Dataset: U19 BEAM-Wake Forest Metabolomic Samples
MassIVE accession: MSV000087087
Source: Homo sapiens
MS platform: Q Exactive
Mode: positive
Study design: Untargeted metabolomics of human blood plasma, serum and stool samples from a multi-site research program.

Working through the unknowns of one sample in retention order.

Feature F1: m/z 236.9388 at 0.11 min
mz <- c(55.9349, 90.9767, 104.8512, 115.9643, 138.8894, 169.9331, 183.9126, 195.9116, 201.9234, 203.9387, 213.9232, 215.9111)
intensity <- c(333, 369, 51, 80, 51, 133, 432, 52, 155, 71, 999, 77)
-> Likely inorganic or metal-containing ion.

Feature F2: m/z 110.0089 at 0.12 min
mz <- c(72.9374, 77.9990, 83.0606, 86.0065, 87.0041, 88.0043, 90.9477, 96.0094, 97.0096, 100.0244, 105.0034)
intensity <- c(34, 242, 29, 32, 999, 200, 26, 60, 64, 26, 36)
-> Probably not a sample metabolite as such: magnesium adduct ion, MgC3H4NO2+.

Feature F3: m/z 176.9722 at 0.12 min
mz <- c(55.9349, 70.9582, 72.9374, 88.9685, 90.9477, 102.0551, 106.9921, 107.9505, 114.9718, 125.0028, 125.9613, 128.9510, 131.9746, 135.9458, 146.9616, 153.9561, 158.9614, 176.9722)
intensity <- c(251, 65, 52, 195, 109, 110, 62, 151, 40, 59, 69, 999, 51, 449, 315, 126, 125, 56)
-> Likely inorganic or metal-containing ion.

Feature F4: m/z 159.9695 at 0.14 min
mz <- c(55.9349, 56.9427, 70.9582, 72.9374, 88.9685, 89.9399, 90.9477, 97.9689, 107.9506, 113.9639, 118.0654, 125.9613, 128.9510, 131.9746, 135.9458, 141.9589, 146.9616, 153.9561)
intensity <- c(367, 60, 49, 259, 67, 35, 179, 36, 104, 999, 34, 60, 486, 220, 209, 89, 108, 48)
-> Likely inorganic or metal-containing ion.

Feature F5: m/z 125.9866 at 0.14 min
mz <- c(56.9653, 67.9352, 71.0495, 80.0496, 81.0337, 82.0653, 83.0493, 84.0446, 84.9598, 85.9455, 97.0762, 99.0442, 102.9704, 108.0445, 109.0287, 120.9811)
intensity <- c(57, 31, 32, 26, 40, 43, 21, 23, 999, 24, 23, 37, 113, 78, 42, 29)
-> Probably not a sample metabolite as such: calcium adduct ion, CaC3H4NO2+.

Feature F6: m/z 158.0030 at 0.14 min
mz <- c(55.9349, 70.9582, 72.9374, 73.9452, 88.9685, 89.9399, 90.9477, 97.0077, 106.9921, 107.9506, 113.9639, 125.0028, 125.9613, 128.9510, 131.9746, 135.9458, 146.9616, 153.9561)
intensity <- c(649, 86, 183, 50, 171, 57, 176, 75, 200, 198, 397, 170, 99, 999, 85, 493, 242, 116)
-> Likely inorganic or metal-containing ion.

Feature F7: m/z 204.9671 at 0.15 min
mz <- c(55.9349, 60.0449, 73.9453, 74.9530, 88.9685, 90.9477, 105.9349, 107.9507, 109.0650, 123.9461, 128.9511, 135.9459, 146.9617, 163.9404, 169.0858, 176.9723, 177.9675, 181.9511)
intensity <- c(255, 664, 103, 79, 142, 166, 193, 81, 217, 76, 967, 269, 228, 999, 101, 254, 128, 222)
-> Likely inorganic or metal-containing ion.

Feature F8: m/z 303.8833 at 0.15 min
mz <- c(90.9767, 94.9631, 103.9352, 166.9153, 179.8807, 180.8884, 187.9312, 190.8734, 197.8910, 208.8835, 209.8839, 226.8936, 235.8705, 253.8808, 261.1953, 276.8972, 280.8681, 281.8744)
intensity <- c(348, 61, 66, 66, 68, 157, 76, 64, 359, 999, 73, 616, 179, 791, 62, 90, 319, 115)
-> Likely inorganic or metal-containing ion.

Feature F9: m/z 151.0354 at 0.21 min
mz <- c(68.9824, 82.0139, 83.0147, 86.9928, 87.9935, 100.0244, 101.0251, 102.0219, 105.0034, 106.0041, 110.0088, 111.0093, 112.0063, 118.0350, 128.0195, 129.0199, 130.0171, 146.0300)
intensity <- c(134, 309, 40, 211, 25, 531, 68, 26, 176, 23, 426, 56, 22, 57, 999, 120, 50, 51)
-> Probably not a sample metabolite as such: magnesium adduct ion, MgC5H7N2O2+.

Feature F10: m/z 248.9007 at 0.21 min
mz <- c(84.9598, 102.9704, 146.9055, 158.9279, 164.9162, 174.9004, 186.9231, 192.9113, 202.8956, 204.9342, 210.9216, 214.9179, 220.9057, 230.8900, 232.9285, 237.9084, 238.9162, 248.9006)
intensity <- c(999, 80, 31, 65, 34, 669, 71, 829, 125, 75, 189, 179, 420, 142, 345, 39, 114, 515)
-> Likely inorganic or metal-containing ion.

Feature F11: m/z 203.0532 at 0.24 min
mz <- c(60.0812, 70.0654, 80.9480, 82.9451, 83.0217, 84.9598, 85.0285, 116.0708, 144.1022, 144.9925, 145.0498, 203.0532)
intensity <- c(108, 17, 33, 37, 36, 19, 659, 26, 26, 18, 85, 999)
ion <- c(NA, NA, NA, NA, NA, NA, "C4H5O2+ (C2H7NaO4 lost)", NA, NA, NA, "C6H9O4+ (H3NaO2 lost)", "C6H12NaO6+ precursor")
-> Tentative composition C6H12NaO6+.

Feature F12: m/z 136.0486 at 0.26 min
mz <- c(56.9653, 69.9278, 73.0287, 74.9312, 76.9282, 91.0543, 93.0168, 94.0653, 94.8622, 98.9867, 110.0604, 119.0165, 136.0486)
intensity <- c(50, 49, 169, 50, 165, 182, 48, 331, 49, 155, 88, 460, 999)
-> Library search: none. Formula: undetermined. By mass alone: 73.0287 C3H5O2+.

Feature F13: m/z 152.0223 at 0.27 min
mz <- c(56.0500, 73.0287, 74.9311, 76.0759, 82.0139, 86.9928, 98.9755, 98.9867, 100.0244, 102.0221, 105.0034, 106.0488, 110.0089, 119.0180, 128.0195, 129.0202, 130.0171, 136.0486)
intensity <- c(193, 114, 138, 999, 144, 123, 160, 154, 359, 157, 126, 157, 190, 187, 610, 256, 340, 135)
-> Tentative composition C4H7KN3O+. This ion alone may not settle the call. Some main peaks are unassigned, so the spectrum may be mixed.

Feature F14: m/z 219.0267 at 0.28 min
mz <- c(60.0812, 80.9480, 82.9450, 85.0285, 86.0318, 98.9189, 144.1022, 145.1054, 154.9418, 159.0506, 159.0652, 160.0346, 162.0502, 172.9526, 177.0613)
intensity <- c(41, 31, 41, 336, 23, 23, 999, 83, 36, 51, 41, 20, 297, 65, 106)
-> Tentative composition C6H12KO6+. A better scan would help confirm this. Some main peaks are unassigned, so the spectrum may be mixed.

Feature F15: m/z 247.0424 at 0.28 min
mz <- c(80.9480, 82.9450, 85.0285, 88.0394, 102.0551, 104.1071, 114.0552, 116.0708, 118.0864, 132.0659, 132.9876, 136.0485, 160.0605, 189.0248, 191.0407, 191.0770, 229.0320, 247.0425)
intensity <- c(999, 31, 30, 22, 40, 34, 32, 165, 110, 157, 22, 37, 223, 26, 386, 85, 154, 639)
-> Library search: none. Formula: undetermined. Losses from the precursor: H2O to 229.0320.

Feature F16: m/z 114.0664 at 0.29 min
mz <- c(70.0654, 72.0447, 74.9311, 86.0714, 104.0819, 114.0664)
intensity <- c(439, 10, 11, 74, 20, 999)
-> The ion is C4H8N3O+.

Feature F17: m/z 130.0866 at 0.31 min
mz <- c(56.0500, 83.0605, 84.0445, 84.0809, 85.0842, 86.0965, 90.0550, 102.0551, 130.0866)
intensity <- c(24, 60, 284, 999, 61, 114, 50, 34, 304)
ion <- c(NA, NA, "C4H6NO+ (C2H6O lost)", "C5H10N+ (CH2O2 lost)", NA, "C5H12N+ (CO2 lost)", "C3H8NO2+ (C3H4 lost)", NA, "C6H12NO2+ precursor")
-> [M+H]+ of C6H11NO2; best candidate, uncertain: Pipecolic acid, O=C(O)C1CCCCN1. Class: Carboxylic acids and derivatives.
Structure candidates for C6H11NO2 [M+H]+, most likely first: Pipecolic acid, O=C(O)C1CCCCN1 0.68; something else 0.32

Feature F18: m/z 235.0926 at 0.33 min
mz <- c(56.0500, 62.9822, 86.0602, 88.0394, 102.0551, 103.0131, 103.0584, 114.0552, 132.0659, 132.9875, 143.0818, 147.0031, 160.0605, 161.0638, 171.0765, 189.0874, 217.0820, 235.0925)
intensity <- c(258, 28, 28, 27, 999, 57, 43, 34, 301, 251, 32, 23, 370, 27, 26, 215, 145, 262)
ion <- c("C3H6N+ (C5H9NO6 lost)", NA, NA, NA, "C4H8NO2+ (piece *CCNCC(=O)O)", "C2H3N2O3+ (C6H12O3 lost)", NA, NA, "C5H10NO3+ (C3H5NO3 lost)", "C2HN2O5+ (C6H14O lost)", NA, NA, "C6H10NO4+ (piece *CCN(CC(=O)O)CC(=O)O)", NA, NA, "C7H13N2O4+ (CH2O2 lost)", "C8H13N2O5+ (H2O lost)", "C8H15N2O6+ precursor")
-> [M+H]+ of C8H14N2O6, probably Ethylenediaminetriacetic acid, O=C(O)CNCCN(CC(=O)O)CC(=O)O. Class: Carboxylic acids and derivatives.
Structure candidates for C8H14N2O6 [M+H]+, most likely first: Ethylenediaminetriacetic acid, O=C(O)CNCCN(CC(=O)O)CC(=O)O 0.70; something else 0.30

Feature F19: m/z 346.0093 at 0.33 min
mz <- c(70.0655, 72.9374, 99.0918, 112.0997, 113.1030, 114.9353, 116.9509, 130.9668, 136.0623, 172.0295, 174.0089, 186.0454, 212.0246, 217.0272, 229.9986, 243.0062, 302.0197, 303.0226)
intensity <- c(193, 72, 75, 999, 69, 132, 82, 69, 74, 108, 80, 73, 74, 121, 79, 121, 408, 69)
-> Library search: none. Formula: undetermined. Losses from the precursor: CO2 to 302.0197. By mass alone: 136.0623 C5H6N5+, 99.0918 C5H11N2+, 70.0655 C4H8N+. Often a marker: 70.0655 (proline immonium); isomers are possible.

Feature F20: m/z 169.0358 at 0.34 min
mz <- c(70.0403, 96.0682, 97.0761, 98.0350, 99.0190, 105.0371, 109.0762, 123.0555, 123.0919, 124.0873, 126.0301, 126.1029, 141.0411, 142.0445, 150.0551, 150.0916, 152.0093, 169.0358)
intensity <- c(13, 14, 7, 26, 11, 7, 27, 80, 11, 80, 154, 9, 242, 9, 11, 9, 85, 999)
ion <- c(NA, NA, NA, "C3H4N3O+ (C2HNO2 lost)", "C3H3N2O2+ (C2H2N2O lost)", NA, NA, NA, NA, NA, "C4H4N3O2+ (HNCO lost)", NA, "C4H5N4O2+ (CO lost)", NA, NA, NA, NA, "C5H5N4O3+ precursor")
-> [M+H]+ of C5H4N4O3, probably Uric acid, O=c1[nH]c(=O)c2[nH]c(O)nc2[nH]1. Class: Imidazopyrimidines.
Structure candidates for C5H4N4O3 [M+H]+, most likely first: Uric acid, O=c1[nH]c(=O)c2[nH]c(O)nc2[nH]1 0.86; 2,4-dihydro-1H-pyrazolo[4,3-d]pyrimidine-3,5,7-trione, O=c1[nH]c(=O)c2[nH][nH]c(=O)c2[nH]1 0.04; something else 0.10

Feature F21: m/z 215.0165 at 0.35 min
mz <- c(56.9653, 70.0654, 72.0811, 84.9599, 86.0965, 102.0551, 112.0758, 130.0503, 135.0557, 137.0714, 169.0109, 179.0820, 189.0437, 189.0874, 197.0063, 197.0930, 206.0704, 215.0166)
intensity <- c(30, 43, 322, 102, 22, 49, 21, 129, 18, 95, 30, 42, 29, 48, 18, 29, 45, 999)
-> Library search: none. Formula: undetermined.

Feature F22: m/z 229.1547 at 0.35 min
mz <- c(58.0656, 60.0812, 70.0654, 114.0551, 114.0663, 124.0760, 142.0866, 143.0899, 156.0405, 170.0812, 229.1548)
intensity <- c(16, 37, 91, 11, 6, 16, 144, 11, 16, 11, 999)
ion <- c("C3H8N+ (C8H13NO3 lost)", "C3H10N+ protonated trimethylamine", "C4H8N+ pyrrolinium (proline/pyrrolidine immonium)", "C5H8NO2+ (C6H13NO lost)", NA, "C7H10NO+ (C4H11NO2 lost)", "C7H12NO2+ (C4H9NO lost)", NA, NA, "C8H12NO3+ (C3H9N lost)", "C11H21N2O3+ precursor")
-> [M]+ of C11H21N2O3, probably Tmap, CC(C(=O)N1CCCC1C(=O)[O-])[N+](C)(C)C. Class: Carboxylic acids and derivatives.
Structure candidates for C11H20N2O3 [M]+, most likely first: Tmap, CC(C(=O)N1CCCC1C(=O)[O-])[N+](C)(C)C 0.71; something else 0.29

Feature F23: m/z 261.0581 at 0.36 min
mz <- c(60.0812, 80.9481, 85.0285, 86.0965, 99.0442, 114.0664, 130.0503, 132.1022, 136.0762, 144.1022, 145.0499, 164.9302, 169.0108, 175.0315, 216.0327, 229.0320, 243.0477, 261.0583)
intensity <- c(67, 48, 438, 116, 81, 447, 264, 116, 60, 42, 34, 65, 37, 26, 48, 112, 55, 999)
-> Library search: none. Formula: undetermined. Losses from the precursor: H2O to 243.0477, CH4O to 229.0320. By mass alone: 145.0499 C6H9O4+, 130.0503 C5H8NO3+, 114.0664 C4H8N3O+, 99.0442 C5H7O2+, 85.0285 C4H5O2+, 60.0812 C3H10N+. Often a marker: 85.0285 (the acylcarnitine marker); isomers are possible.

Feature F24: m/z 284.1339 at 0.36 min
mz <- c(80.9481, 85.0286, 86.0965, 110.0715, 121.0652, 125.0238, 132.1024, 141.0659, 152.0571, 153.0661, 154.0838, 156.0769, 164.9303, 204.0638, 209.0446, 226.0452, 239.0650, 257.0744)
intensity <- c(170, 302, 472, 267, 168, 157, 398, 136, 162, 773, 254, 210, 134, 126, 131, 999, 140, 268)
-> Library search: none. Formula: undetermined. By mass alone: 156.0769 C6H10N3O2+, 153.0661 C7H9N2O2+, 141.0659 C6H9N2O2+, 132.1024 C6H14NO2+, 110.0715 C5H8N3+, 86.0965 C5H12N+. Often a marker: 110.0715 (histidine immonium), 86.0965 (leucine or isoleucine immonium); isomers are possible.

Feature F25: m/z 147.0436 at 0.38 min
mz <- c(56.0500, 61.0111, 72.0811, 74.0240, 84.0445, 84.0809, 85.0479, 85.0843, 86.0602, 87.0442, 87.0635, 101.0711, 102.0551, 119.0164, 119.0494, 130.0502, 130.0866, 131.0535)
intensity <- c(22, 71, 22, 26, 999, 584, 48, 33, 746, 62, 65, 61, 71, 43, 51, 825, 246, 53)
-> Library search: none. Formula: undetermined. By mass alone: 86.0602 C4H8NO+, 84.0809 C5H10N+, 84.0445 C4H6NO+. Often a marker: 84.0809 (lysine or pipecolate immonium), 84.0445 (glutamate or glutamine fragment); isomers are possible.
